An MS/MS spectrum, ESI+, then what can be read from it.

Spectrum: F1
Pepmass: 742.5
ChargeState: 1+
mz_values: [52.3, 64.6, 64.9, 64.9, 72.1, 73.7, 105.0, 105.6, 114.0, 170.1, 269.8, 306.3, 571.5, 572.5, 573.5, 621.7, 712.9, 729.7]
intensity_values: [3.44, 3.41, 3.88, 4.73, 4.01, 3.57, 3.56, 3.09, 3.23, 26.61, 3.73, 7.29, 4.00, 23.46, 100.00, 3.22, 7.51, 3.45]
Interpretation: [M+H]+ of C41H76NO8P; a weak lead is CCCCCC=CCC=CCC=CCCCCCCC(=O)OCC(COP(=O)(O)OCCN(C)C)OC(=O)CCCCCCCCCCCCC or something close to it. Class: Glycerophospholipids. A better scan would help confirm this. Estimated probability 0.51. RT = 10.9 min

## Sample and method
Sample origin: Saccharomyces cerevisiae
Mass spectrometer: Q Exactive
Sample metadata: method: LC-MS PRM, Q Exactive HF, C18 reverse phase; material: yeast lipid extract spiked with target lipid standards
Project: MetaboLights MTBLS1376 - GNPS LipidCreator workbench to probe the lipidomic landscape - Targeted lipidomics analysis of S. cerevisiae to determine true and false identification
